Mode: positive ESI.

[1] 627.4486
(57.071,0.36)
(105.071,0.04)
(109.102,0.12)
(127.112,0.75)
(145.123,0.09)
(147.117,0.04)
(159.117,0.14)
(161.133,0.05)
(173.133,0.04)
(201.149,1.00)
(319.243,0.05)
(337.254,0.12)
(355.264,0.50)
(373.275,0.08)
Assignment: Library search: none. Formula: undetermined. Fragments with one fitting formula: 161.133 C12H17+, 159.117 C12H15+, 109.102 C8H13+, 57.071 C4H9+. Retention time: 15.7 min.

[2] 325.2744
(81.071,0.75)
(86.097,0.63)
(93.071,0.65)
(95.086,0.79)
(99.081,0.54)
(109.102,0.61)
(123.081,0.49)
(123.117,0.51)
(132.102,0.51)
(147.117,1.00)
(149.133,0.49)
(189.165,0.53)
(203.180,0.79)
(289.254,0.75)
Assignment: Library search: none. Formula: undetermined. Losses from the precursor: 2 H2O to 289.254. Fragments with one fitting formula: 149.133 C11H17+, 123.117 C9H15+, 123.081 C8H11O+, 109.102 C8H13+, 99.081 C6H11O+, 95.086 C7H11+, 93.071 C7H9+, 86.097 C5H12N+, 81.071 C6H9+. Often a marker: 86.097 (leucine or isoleucine immonium); isomers are possible. Retention time: 15.8 min.

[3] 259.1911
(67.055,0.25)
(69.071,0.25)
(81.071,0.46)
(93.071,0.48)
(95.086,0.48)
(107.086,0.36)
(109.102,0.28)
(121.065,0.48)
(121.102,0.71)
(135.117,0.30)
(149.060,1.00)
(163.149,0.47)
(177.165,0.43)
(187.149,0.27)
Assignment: Likely formula C14H26O4 ([M+H]+, ion C14H27O4+). Retention time: 15.8 min.
Assigned peaks: 187.149: C14H19+ (loss of H8O4); 177.165: C13H21+ (loss of CH6O4); 163.149: C12H19+ (loss of C2H8O4); 135.117: C10H15+; 121.102: C9H13+; 121.065: C8H9O+; 109.102: C8H13+; 107.086: C8H11+; 95.086: C7H11+; 93.071: C7H9+; 81.071: C6H9+; 69.071: C5H9+; 67.055: C5H7+

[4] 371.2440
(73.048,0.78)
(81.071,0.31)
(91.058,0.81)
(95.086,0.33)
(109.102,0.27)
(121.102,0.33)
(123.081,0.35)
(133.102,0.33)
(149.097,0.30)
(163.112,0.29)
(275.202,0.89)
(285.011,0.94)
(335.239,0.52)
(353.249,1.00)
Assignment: The ion is C20H35O6+. This ion alone may not settle the call. Retention time: 15.8 min.
Assigned peaks: 275.202: C18H27O2+ (loss of C2H8O4); 163.112: C11H15O+; 149.097: C10H13O+; 133.102: C10H13+; 123.081: C8H11O+; 121.102: C9H13+; 109.102: C8H13+; 95.086: C7H11+; 81.071: C6H9+

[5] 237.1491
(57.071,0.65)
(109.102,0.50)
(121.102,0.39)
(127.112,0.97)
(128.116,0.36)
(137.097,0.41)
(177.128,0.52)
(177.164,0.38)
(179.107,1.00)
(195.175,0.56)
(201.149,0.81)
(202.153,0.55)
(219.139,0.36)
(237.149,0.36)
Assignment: Likely formula C14H20O3 ([M+H]+, ion C14H21O3+). Retention time: 15.8 min.
Assigned peaks: 237.149: C14H21O3+ precursor; 219.139: C14H19O2+ (loss of H2O); 179.107: C11H15O2+ (loss of C3H6O); 177.128: C12H17O+ (loss of C2H4O2); 137.097: C9H13O+; 127.112: C8H15O+; 121.102: C9H13+; 109.102: C8H13+; 57.071: C4H9+

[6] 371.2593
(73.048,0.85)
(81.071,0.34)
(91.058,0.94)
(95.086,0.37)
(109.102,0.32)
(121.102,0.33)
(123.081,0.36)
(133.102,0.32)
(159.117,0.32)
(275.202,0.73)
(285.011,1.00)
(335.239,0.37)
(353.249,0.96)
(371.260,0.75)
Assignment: Likely formula C24H38O5 ([M+H-2H2O]+, ion C24H35O3+). Retention time: 15.8 min.
Assigned peaks: 371.260: C24H35O3+ precursor; 353.249: C24H33O2+ (loss of H2O); 335.239: C24H31O+ (loss of 2 H2O); 275.202: C18H27O2+ (loss of C6H8O); 159.117: C12H15+; 133.102: C10H13+; 123.081: C8H11O+; 121.102: C9H13+; 109.102: C8H13+; 95.086: C7H11+; 81.071: C6H9+

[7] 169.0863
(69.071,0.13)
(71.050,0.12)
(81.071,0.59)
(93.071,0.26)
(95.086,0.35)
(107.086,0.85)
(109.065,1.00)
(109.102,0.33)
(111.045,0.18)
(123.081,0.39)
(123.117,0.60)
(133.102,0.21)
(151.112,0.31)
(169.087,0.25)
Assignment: Likely formula C9H12O3 ([M+H]+, ion C9H13O3+). Retention time: 15.8 min.
Assigned peaks: 169.087: C9H13O3+ precursor; 123.081: C8H11O+ (loss of CH2O2); 111.045: C6H7O2+ (loss of C3H6O); 109.065: C7H9O+ (loss of C2H4O2); 107.086: C8H11+ (loss of CH2O3); 95.086: C7H11+ (loss of C2H2O3); 93.071: C7H9+ (loss of C2H4O3); 81.071: C6H9+ (loss of C3H4O3); 71.050: C4H7O+ (loss of C5H6O2); 69.071: C5H9+

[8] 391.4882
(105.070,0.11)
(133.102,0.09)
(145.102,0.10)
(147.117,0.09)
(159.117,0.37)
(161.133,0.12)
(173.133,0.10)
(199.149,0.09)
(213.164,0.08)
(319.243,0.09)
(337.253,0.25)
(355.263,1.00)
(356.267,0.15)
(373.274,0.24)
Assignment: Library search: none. Formula: undetermined. Fragments with one fitting formula: 173.133 C13H17+, 161.133 C12H17+, 159.117 C12H15+, 147.117 C11H15+, 145.102 C11H13+, 133.102 C10H13+, 105.070 C8H9+. Retention time: 15.8 min.

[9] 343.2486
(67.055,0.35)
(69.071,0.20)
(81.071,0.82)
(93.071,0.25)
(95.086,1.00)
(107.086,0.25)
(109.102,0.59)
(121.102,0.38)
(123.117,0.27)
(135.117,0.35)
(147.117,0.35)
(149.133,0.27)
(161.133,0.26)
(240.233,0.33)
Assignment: Likely formula C19H34O5 ([M+H]+, ion C19H35O5+). Retention time: 15.8 min.
Assigned peaks: 161.133: C12H17+; 149.133: C11H17+; 147.117: C11H15+; 135.117: C10H15+; 123.117: C9H15+; 121.102: C9H13+; 109.102: C8H13+; 107.086: C8H11+; 95.086: C7H11+; 93.071: C7H9+; 81.071: C6H9+; 69.071: C5H9+; 67.055: C5H7+

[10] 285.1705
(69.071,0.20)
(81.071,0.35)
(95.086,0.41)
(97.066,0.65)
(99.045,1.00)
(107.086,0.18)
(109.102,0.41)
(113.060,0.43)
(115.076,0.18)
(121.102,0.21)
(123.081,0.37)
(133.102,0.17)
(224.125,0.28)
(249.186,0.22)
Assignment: Likely formula C15H24O5 ([M+H]+, ion C15H25O5+). Retention time: 15.8 min.
Assigned peaks: 133.102: C10H13+; 123.081: C8H11O+; 121.102: C9H13+; 115.076: C6H11O2+; 113.060: C6H9O2+; 109.102: C8H13+; 107.086: C8H11+; 99.045: C5H7O2+; 97.066: C6H9O+; 95.086: C7H11+; 81.071: C6H9+; 69.071: C5H9+
Candidates for C15H24O5 [M+H]+, with the chance of each: Dihydroartemisinin, CC1CCC2C(C)C(O)OC3OC4(C)CCC1C32OO4, p=0.11; CC1CCC2C(C)CCC3C(C)C(=O)OC(O1)C23OO, p=0.11; CC1CCC2C(C)C(O)OC3OCC4(C)CC1C32OO4, p=0.08; CC1C(O)OC2OC3(C)CCC4(C)CCCC1C24OO3, p=0.05; CC1CCC2C(C)(O)COC3OC4(C)CCC1C32OO4, p=0.04; none of these, p=0.61

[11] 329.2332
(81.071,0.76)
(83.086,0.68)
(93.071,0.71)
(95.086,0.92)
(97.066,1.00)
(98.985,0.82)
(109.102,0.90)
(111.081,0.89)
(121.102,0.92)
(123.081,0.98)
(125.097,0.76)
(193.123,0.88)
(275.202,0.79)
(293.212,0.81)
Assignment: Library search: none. Formula: undetermined. Losses from the precursor: 2 H2O to 293.212, 3 H2O to 275.202. Fragments with one fitting formula: 125.097 C8H13O+, 123.081 C8H11O+, 121.102 C9H13+, 111.081 C7H11O+, 109.102 C8H13+, 97.066 C6H9O+, 95.086 C7H11+, 93.071 C7H9+, 83.086 C6H11+, 81.071 C6H9+. Retention time: 15.8 min.

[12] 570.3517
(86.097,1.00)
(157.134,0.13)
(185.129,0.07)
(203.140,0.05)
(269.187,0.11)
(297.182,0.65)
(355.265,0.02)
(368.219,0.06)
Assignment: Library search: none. Formula: undetermined. Fragments with one fitting formula: 86.097 C5H12N+. Often a marker: 86.097 (leucine or isoleucine immonium); isomers are possible. Retention time: 15.8 min.

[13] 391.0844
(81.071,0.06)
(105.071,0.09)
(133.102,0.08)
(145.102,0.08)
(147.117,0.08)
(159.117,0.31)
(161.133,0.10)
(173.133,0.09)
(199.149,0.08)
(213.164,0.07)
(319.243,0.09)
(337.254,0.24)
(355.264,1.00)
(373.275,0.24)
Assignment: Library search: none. Formula: undetermined. Fragments with one fitting formula: 173.133 C13H17+, 161.133 C12H17+, 159.117 C12H15+, 147.117 C11H15+, 145.102 C11H13+, 133.102 C10H13+, 105.071 C8H9+, 81.071 C6H9+. Retention time: 15.8 min.

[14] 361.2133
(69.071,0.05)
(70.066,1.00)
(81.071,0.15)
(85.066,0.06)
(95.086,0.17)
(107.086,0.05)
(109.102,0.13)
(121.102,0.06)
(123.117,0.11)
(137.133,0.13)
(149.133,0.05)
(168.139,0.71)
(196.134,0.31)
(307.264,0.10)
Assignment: [M+H]+ of C20H28N2O4; a weak lead is CC(C)(C)CC(=O)N1CCCC1C(=O)NC(Cc1ccccc1)C(=O)O or something close to it. Retention time: 15.8 min.
Assigned peaks: 196.134: C11H18NO2+; 168.139: C10H18NO+; 149.133: C11H17+; 137.133: C10H17+; 123.117: C9H15+; 121.102: C9H13+; 109.102: C8H13+; 107.086: C8H11+; 95.086: C7H11+; 85.066: C5H9O+; 81.071: C6H9+; 70.066: C4H8N+; 69.071: C5H9+

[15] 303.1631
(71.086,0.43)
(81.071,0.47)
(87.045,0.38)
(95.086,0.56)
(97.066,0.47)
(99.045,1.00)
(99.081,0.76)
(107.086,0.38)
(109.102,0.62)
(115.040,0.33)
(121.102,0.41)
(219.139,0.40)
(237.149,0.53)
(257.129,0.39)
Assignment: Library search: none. Formula candidates: C15H27O4S+ 0.79. If right, neutral C15H26O4S, [M+H]+. Assuming C15H27O4S+: main product ions: 237.149 C14H21O3+, 219.139 C14H19O2+, 121.102 C9H13+, 115.040 C5H7O3+, 109.102 C8H13+, 107.086 C8H11+, 99.081 C6H11O+, 99.045 C5H7O2+, 97.066 C6H9O+, 95.086 C7H11+, 87.045 C4H7O2+, 81.071 C6H9+, 71.086 C5H11+. Retention time: 15.8 min.

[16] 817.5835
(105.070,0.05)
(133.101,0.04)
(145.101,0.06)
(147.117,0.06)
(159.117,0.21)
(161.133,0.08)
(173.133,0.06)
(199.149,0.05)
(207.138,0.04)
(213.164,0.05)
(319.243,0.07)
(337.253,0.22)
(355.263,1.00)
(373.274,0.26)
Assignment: The ion is C48H81O10+. Retention time: 15.9 min.

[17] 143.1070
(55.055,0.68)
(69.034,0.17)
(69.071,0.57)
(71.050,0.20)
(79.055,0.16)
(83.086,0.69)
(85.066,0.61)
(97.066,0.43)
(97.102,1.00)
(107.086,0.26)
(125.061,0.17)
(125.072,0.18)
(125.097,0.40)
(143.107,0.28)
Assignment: Likely formula C8H14O2 ([M+H]+, ion C8H15O2+). Retention time: 15.9 min.
Assigned peaks: 143.107: C8H15O2+ precursor; 125.097: C8H13O+ (loss of H2O); 107.086: C8H11+ (loss of 2 H2O); 97.102: C7H13+ (loss of CH2O2); 97.066: C6H9O+ (loss of C2H6O); 85.066: C5H9O+ (loss of C3H6O); 83.086: C6H11+ (loss of C2H4O2); 79.055: C6H7+ (loss of C2H8O2); 71.050: C4H7O+ (loss of C4H8O); 69.071: C5H9+ (loss of C3H6O2); 69.034: C4H5O+ (loss of C4H10O); 55.055: C4H7+ (loss of C4H8O2)

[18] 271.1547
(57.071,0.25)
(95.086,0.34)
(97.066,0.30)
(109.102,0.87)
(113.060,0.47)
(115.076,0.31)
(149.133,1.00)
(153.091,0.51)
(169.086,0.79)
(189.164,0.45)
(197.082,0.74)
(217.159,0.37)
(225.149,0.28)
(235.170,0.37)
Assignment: Likely formula C14H22O5 ([M+H]+, ion C14H23O5+). Retention time: 15.9 min.
Assigned peaks: 225.149: C13H21O3+ (loss of CH2O2); 197.082: C10H13O4+ (loss of C4H10O); 169.086: C9H13O3+; 153.091: C9H13O2+; 149.133: C11H17+; 115.076: C6H11O2+; 113.060: C6H9O2+; 109.102: C8H13+; 97.066: C6H9O+; 95.086: C7H11+; 57.071: C4H9+

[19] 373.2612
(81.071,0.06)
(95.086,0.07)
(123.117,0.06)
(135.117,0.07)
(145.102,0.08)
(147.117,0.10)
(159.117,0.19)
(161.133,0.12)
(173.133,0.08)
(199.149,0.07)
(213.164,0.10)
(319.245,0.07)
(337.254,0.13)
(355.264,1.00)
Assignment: Tentative composition C20H37O6+. This ion alone may not settle the call. Some main peaks are unassigned, so the spectrum may be mixed. Retention time: 15.9 min.

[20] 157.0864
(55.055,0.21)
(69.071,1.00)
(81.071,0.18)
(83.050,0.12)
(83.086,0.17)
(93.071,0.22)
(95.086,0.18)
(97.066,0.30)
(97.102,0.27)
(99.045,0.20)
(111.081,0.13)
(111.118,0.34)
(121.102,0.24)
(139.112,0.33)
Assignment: Likely formula C8H12O3 ([M+H]+, ion C8H13O3+). Retention time: 15.9 min.
Assigned peaks: 111.081: C7H11O+ (loss of CH2O2); 99.045: C5H7O2+ (loss of C3H6O); 97.066: C6H9O+ (loss of C2H4O2); 95.086: C7H11+ (loss of CH2O3); 93.071: C7H9+ (loss of CH2O2 + H2O); 83.086: C6H11+ (loss of C2H2O3); 83.050: C5H7O+ (loss of C3H6O2); 81.071: C6H9+ (loss of C2H4O3); 69.071: C5H9+ (loss of C3H4O3); 55.055: C4H7+

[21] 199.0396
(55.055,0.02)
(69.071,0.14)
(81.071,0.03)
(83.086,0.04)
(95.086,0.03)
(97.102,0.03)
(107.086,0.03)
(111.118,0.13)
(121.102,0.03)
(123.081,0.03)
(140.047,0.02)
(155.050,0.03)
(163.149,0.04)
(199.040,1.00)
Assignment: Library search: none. Formula: undetermined. Losses from the precursor: CO2 to 155.050. Fragments with one fitting formula: 55.055 C4H7+. Retention time: 16.0 min.

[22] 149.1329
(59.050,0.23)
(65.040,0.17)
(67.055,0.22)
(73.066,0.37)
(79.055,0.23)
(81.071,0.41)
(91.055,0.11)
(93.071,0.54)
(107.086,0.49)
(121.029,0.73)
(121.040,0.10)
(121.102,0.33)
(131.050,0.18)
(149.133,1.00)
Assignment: The ion is C11H17+. Retention time: 16.0 min.
Assigned peaks: 149.133: C11H17+ precursor; 121.102: C9H13+ (loss of C2H4); 107.086: C8H11+ (loss of C3H6); 93.071: C7H9+ (loss of C4H8); 91.055: C7H7+ (loss of C4H10); 81.071: C6H9+ (loss of C5H8); 79.055: C6H7+ (loss of C5H10); 67.055: C5H7+ (loss of C6H10); 65.040: C5H5+ (loss of C6H12)

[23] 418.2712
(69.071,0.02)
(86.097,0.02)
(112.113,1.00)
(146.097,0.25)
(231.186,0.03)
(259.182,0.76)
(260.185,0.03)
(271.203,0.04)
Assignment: Tentative composition C23H36N3O4+. Retention time: 16.0 min.
Assigned peaks: 271.203: C14H27N2O3+; 259.182: C16H23N2O+; 146.097: C10H12N+; 112.113: C7H14N+

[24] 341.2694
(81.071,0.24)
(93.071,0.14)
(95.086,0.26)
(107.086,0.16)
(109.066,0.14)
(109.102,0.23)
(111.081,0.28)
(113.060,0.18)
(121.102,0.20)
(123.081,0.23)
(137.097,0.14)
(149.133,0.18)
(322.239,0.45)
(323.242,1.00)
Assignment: Likely formula C20H36O4 ([M+H]+, ion C20H37O4+). Retention time: 16.0 min.
Assigned peaks: 149.133: C11H17+; 137.097: C9H13O+; 123.081: C8H11O+; 121.102: C9H13+; 113.060: C6H9O2+; 111.081: C7H11O+; 109.102: C8H13+; 109.066: C7H9O+; 107.086: C8H11+; 95.086: C7H11+; 93.071: C7H9+; 81.071: C6H9+

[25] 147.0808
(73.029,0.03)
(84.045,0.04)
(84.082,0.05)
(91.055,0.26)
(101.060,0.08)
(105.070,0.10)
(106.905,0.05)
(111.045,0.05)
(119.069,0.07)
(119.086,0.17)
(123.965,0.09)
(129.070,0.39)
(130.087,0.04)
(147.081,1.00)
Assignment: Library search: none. Formula: undetermined. Losses from the precursor: H2O to 129.070, CO to 119.086, C2H2O to 105.070. Fragments with one fitting formula: 129.070 C10H9+, 119.086 C9H11+, 105.070 C8H9+, 91.055 C7H7+, 84.082 C5H10N+. Often a marker: 91.055 (benzyl or tropylium); isomers are possible. Retention time: 16.0 min.

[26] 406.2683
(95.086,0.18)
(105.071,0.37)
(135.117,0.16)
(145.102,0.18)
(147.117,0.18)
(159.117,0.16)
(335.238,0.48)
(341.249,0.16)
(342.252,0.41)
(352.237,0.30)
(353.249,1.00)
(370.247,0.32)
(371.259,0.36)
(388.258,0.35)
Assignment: Tentative composition C24H37O5+. What was isolated is the M+1 isotope of that ion. Retention time: 16.1 min.

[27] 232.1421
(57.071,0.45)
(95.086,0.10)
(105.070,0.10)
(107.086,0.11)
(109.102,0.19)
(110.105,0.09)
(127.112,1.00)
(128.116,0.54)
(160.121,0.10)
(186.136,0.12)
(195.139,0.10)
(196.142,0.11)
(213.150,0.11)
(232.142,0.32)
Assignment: Tentative composition C15H19O2+. What was isolated is the M+1 isotope of that ion. Retention time: 16.1 min.

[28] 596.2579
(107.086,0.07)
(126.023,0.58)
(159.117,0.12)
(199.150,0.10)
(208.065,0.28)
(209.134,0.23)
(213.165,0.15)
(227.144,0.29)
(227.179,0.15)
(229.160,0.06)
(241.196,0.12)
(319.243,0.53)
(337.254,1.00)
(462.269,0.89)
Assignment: [M+H]+ of C26H45NO10S2; a weak lead is 3-Sulfocholyltaurine, CC(CCC(=O)NCCS(=O)(=O)O)C1CCC2C3C(O)CC4CC(OS(=O)(=O)O)CCC4(C)C3CC(O)C12C or something close to it. Likely class: Steroids and steroid derivatives. Retention time: 16.1 min.
Assigned peaks: 337.254: C24H33O+; 319.243: C24H31+; 241.196: C18H25+; 229.160: C16H21O+; 227.144: C16H19O+; 213.165: C16H21+; 209.134: C16H17+; 208.065: C7H14NO4S+; 199.150: C15H19+; 159.117: C12H15+; 126.023: C2H8NO3S+; 107.086: C8H11+
Candidates for C26H45NO10S2 [M+H]+, with the chance of each: 3-Sulfocholyltaurine, CC(CCC(=O)NCCS(=O)(=O)O)C1CCC2C3C(O)CC4CC(OS(=O)(=O)O)CCC4(C)C3CC(O)C12C, p=0.40; CC(CCC(=O)NCCS(=O)(=O)O)C1CCC2C3C(OS(=O)(=O)O)CC4CC(O)CCC4(C)C3CC(O)C12C, p=0.13; CC(CCC(=O)NCCS(=O)(=O)O)C1CCC2C3C(OS(=O)(=O)O)C(O)C4CC(O)CCC4(C)C3CCC12C, p=0.06; none of these, p=0.41

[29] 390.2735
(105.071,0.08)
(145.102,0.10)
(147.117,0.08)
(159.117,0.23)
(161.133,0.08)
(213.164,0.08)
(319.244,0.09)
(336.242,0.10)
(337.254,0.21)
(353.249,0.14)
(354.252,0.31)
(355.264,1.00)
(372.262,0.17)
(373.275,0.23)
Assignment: The ion is C24H37O4+. What was isolated is the M+1 isotope of that ion. Retention time: 16.1 min.

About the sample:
Source: Mus musculus
Instrument: Q-Exactive
Study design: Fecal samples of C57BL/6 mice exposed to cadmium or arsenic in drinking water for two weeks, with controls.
Method: nanoLC Q-Exactive positive DDA
Material: feces
Time: 2 weeks exposure
Medium: drinking water
Strain: C57BL/6
Title: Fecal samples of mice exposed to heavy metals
Keywords: C57BL/6, heavy metal exposure, gut microbiome, gut metabolites
MassIVE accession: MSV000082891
